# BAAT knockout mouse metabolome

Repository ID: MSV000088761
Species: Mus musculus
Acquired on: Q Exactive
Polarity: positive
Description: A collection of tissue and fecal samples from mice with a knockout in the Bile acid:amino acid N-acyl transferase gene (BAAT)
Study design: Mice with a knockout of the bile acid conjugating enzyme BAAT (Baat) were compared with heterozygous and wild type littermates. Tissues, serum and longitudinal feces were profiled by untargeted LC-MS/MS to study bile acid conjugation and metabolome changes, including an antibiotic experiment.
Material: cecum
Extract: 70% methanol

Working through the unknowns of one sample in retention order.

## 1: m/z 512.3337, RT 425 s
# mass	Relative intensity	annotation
104.1069	999	C5H14NO+
184.0732	634	C5H15NO4P+
86.0963	404	C5H12N+
512.3341	373	precursor
124.9995	176	C2H6O4P+
60.0809	132	C3H10N+
71.0728	35
ID: A weak lead: LPC 16:0;O, C24H50NO8P, [M+H]+.

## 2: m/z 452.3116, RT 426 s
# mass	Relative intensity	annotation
311.2575	999	C19H35O3+
104.1069	429	C5H14NO+
86.0963	422	C5H12N+
452.3141	421	precursor
62.0601	339	C2H8NO+
124.9997	272	C2H6O4P+
69.0699	226	C5H9+
184.0731	195	C5H15NO4P+
55.0545	162	C4H7+
83.0854	121	C6H11+
81.0698	116	C6H9+
95.0854	115	C7H11+
67.0542	110	C5H7+
280.2630	102	C18H34NO+
98.9841	99	H4O4P+
60.0809	92	C3H10N+
434.2652	80
155.0102	77	C3H8O5P+
ID: A weak lead: LPC O-14:1, C22H46NO6P, [M+H]+.

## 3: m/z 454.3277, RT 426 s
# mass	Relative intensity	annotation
104.1068	999	C5H14NO+
86.0962	318	C5H12N+
454.3272	249	precursor
124.9997	190	C2H6O4P+
184.0731	153	C5H15NO4P+
60.0809	117	C3H10N+
71.0729	45
312.2606	34
ID: Likely the lipid LPC O-14:0 (C22H48NO6P, [M+H]+).

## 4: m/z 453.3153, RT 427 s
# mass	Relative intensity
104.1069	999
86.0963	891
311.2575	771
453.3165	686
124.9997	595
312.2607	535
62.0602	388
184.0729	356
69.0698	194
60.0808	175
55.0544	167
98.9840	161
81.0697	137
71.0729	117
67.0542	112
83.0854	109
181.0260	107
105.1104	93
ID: A weak lead: LPC O-14:1, C22H46NO6P, [M+H]+. The selected precursor is its M+1 isotope peak.

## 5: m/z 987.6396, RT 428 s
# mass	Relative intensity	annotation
494.3232	999	C24H49NO7P+
104.1069	959	C5H14NO+
184.0731	892	C5H15NO4P+
86.0962	522	C5H12N+
124.9997	249	C2H6O4P+
60.0809	136	C3H10N+
476.3107	55
71.0729	52
98.9842	37
260.9029	31
112.1270	31
ID: Best ion formula, uncertain: C48H97N2O14P2+.

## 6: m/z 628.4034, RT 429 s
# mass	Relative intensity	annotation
137.0596	999	C8H9O2+
417.3357	497	C27H45O3+
123.0439	157	C7H7O2+
161.0592	141	C10H9O2+
203.0697	122	C12H11O3+
81.0700	120	C6H9+
277.0707	103	C14H13O6+
95.0852	101	C7H11+
399.3244	91	C27H43O2+
177.0912	82	C11H13O2+
233.0808	58	C13H13O4+
109.1014	57	C8H13+
163.0753	56	C10H11O2+
123.1165	55	C9H15+
55.0545	50	C4H7+
109.0646	47	C7H9O+
57.0336	37
67.0544	37
ID: Best ion formula, uncertain: C33H58NO10+.

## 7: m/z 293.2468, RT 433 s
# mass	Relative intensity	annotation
81.0698	999	C6H9+
67.0542	883	C5H7+
95.0854	830	C7H11+
109.1010	353	C8H13+
123.1169	186	C9H15+
293.2476	166	precursor
55.0544	164	C4H7+
121.1010	153	C9H13+
261.2209	144	C18H29O+ loss of CH4O
79.0541	135	C6H7+
243.2107	125	C18H27+ loss of CH6O2
93.0699	122	C7H9+
69.0700	111	C5H9+
133.1010	105	C10H13+
137.1323	105	C10H17+
147.1169	104	C11H15+
91.0541	97	C7H7+
107.0853	93	C8H11+
ID: A weak lead: FA 18:3 methyl ester, C19H32O2, [M+H]+.

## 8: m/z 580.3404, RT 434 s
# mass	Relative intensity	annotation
81.0698	999	C6H9+
76.0215	901	C2H6NS+
179.0483	823
162.0220	551	C5H8NO3S+
95.0854	335	C7H11+
116.0161	335	C4H6NOS+
69.0700	273	C5H9+
308.0904	270
109.1011	204	C8H13+
93.0698	177	C7H9+
121.1011	165	C9H13+
142.0323	161	C6H8NOS+
79.0541	147	C6H7+
67.0542	145	C5H7+
58.9952	144	C2H3S+
84.0444	121	C4H6NO+
107.0854	120	C8H11+
233.0583	118	C8H13N2O4S+
ID: C30H50N3O6S+; most likely C30H49N3O6S as [M+H]+. No structure assigned. Class: Carboxylic acids and derivatives.
Candidates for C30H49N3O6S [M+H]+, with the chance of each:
CC(C)=CCCC(C)=CCCC(C)=CCCC(C)=CCSCC(NC(=O)CCC(N)C(=O)O)C(=O)NCC(=O)O, p=0.47
CC(C)=CCCC(C)=CCCC(C)=CCCC(C)=CCNC(CCC(=O)NC(CS)C(=O)NCC(=O)O)C(=O)O, p=0.14
none of these, p=0.39

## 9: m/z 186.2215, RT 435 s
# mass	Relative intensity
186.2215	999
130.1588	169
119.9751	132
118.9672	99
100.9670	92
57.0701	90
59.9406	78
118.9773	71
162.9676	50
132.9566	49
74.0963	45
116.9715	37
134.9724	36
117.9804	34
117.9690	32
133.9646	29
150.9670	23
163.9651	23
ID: Ion formula C12H28N+; adduct and structure open.

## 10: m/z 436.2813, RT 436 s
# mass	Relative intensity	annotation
436.2818	999	precursor
264.2685	916	C18H34N+
282.2788	715	C18H36NO+
418.2710	461	C21H41NO5P+ loss of H2O
84.0807	341	C5H10N+
67.0543	223	C5H7+
81.0698	213	C6H9+
69.0698	192	C5H9+
95.0853	188	C7H11+
55.0545	156	C4H7+
98.9839	140	H4O4P+
70.0651	94	C4H8N+
56.0497	87	C3H6N+
83.0855	86	C6H11+
109.1008	81	C8H13+
58.0654	78	C3H8N+
96.0803	70	C6H10N+
155.0107	70	C3H8O5P+
ID: Likely the lipid LPE O-16:2 (C21H42NO6P, [M+H]+).

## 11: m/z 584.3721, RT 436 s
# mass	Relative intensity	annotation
104.1069	999	C5H14NO+
86.0963	459	C5H12N+
584.3691	278	precursor
184.0732	194	C5H15NO4P+
60.0808	183	C3H10N+
538.2393	173
102.0914	126	C5H12NO+
223.9984	91
124.9996	75	C2H6O4P+
482.2151	75
81.0700	61	C6H9+
71.0729	61
105.0701	59	C8H9+
273.0519	57	C11H14O6P+
216.9409	56
393.3790	55
79.0544	54	C6H7+
300.0149	51
ID: Best ion formula, uncertain: C31H55NO7P+. Class: Glycerophospholipids.

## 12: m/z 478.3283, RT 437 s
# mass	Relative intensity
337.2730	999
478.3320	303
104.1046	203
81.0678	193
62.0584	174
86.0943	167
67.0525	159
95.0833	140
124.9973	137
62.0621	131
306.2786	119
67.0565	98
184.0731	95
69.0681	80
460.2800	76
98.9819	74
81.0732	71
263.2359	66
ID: Ion formula C24H49NO6P+; adduct and structure open. This scan alone may not settle the call.

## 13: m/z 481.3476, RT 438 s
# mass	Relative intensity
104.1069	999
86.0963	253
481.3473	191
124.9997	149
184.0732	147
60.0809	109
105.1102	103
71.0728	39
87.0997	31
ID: Ion formula C24H51NO6P+; adduct and structure open. Class: Glycerophospholipids. The selected precursor is its M+1 isotope peak.

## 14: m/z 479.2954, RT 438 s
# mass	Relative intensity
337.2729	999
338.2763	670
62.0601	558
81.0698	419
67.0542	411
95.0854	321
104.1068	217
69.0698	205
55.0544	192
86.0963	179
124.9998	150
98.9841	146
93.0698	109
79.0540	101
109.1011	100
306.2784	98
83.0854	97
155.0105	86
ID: Ion formula C23H45NO7P+; adduct and structure open. Class: Glycerophospholipids. The selected precursor is its M+1 isotope peak.

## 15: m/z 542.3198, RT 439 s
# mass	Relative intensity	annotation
104.1069	999	C5H14NO+
483.2474	378	C23H41NaO7P+ loss of C3H9N
542.3208	267	precursor
86.0963	198	C5H12N+
146.9817	118	C2H5NaO4P+
67.0542	51	C5H7+
60.0809	51	C3H10N+
81.0700	46	C6H9+
95.0853	38
71.0729	36
ID: C26H50NNaO7P+; most likely C26H50NO7P as [M+Na]+. No structure assigned. Class: Glycerophospholipids.
